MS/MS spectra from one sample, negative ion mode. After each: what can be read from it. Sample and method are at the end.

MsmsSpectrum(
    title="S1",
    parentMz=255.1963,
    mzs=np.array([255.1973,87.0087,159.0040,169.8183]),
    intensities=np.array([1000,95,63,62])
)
Composition C15H27O3-; not identified further. The spectrum may be mixed. RT = 15.2 min Collision energy 30.

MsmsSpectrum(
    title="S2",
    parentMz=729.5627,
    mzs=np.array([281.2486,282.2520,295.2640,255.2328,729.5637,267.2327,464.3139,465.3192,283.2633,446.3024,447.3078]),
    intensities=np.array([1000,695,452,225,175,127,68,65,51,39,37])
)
Probably PE O-36:2, C41H80NO7P, as [M-H]-. The selected precursor is its M+1 isotope peak. RT = 15.2 min Collision energy 30.

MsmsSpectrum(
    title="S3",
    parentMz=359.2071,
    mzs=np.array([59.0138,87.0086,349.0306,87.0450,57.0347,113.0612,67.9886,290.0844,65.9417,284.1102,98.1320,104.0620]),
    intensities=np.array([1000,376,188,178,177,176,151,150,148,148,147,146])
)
No annotation. The spectrum may be mixed. RT = 15.2 min Collision energy 30.

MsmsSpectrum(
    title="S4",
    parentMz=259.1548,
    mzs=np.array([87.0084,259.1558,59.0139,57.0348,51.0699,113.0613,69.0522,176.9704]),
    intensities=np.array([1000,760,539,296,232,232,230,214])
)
Ion C13H23O5-, likely [M+HCOO]- of C12H22O3; structure open. The spectrum may be mixed. RT = 15.3 min Collision energy 30.
Annotated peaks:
- 259.1558 C13H23O5- (precursor)
- 113.0613 C6H9O2-
- 87.0084 C3H3O3-
- 59.0139 C2H3O2-
- 57.0348 C3H5O-

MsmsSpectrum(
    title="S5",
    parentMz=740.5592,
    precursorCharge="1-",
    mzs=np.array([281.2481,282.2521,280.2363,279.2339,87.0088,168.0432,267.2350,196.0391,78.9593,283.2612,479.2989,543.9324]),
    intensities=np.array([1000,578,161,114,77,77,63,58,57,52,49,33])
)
Probably PC O-34:3, C42H80NO7P, as [M-H]-. RT = 15.3 min Collision energy 30.
Annotated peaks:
- 281.2481 C18H33O2-
- 168.0432 C4H11NO4P-
- 87.0088 C3H3O3-
- 78.9593 O3P-

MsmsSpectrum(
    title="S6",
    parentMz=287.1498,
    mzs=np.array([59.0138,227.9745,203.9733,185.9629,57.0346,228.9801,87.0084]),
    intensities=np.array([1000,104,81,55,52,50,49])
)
Ion formula probably C14H23O6-. The spectrum may be mixed. RT = 15.3 min Collision energy 30.
Annotated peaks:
- 87.0084 C3H3O3-
- 59.0138 C2H3O2-
- 57.0346 C3H5O-

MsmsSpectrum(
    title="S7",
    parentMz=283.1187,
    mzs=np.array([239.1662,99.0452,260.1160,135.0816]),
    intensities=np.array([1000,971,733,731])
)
Composition C14H19O6-; not identified further. This scan alone may not settle the call. The spectrum may be mixed. RT = 15.2 min Collision energy 30.

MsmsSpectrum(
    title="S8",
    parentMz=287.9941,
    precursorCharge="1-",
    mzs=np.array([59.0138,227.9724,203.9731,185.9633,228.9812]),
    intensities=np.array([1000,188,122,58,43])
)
Neutral losses: C2H4O2 to 227.9724. Formula candidates: C8H8N3O5P2- (61% of fragment height). RT = 15.2 min Collision energy 30.

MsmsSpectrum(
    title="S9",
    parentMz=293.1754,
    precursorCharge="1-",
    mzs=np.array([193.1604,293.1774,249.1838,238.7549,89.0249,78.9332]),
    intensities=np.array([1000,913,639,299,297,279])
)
Ion C17H25O4-, likely [M-H]- of C17H26O4; structure open. RT = 15.2 min Collision energy 30.
Annotated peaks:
- 293.1774 C17H25O4- (precursor)
- 193.1604 C13H21O-
- 89.0249 C3H5O3-

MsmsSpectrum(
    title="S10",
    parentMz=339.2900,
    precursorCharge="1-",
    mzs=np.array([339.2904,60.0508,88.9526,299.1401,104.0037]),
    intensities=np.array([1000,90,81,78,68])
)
Ion formula probably C21H39O3-. The spectrum may be mixed. RT = 15.2 min Collision energy 30.

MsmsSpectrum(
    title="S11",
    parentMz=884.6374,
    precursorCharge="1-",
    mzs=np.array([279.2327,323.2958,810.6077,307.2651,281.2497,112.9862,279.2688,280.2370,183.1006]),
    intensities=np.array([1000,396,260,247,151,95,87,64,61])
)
Ion formula probably C49H91NO10P-. RT = 15.3 min Collision energy 30.
Annotated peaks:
- 323.2958 C21H39O2-
- 307.2651 C20H35O2-
- 279.2688 C19H35O-
- 279.2327 C18H31O2-

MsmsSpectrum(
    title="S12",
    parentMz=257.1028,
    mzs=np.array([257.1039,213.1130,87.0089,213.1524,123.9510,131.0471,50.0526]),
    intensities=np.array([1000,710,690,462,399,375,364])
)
Ion formula probably C12H17O6-. The spectrum may be mixed. RT = 15.2 min Collision energy 30.

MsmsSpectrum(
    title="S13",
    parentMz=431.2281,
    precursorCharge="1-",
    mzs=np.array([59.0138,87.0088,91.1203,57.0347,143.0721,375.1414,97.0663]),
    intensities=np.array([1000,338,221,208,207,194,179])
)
Ion formula probably C21H35O9-. RT = 15.2 min Collision energy 30.
Annotated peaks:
- 143.0721 C7H11O3-
- 97.0663 C6H9O-
- 87.0088 C3H3O3-
- 59.0138 C2H3O2-
- 57.0347 C3H5O-

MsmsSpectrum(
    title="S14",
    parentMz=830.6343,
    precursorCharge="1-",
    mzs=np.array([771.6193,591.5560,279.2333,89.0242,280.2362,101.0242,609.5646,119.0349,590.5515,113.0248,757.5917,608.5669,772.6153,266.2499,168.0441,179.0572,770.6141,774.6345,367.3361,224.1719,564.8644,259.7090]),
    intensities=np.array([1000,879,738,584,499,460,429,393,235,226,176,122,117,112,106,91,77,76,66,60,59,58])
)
Ion formula probably C46H88NO11-. RT = 15.3 min Collision energy 30.

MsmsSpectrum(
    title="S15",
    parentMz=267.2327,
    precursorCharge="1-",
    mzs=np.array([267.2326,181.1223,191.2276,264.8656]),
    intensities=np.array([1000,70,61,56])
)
Composition C17H31O2-; not identified further. May be an in-source fragment. RT = 15.2 min Collision energy 30.

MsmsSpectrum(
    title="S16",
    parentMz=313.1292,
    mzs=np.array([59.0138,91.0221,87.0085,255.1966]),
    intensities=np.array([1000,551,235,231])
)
Ion formula probably C15H21O7-. This scan alone may not settle the call. The spectrum may be mixed. RT = 15.2 min Collision energy 30.
Annotated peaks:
- 87.0085 C3H3O3-
- 59.0138 C2H3O2-

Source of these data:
Acquired on: Thermo Orbitrap ID-X Tribrid
Study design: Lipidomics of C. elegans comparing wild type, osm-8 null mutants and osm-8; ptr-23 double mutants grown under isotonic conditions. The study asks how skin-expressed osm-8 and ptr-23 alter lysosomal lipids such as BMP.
This injection: run type: pooled QC; method: negative mode lipidomics, C18; chromatography: Reversed phase; Thermo Accucore Vanquish C18+ UHPLC (100 x 2.1mm, 1.5um); material: Worms
Title: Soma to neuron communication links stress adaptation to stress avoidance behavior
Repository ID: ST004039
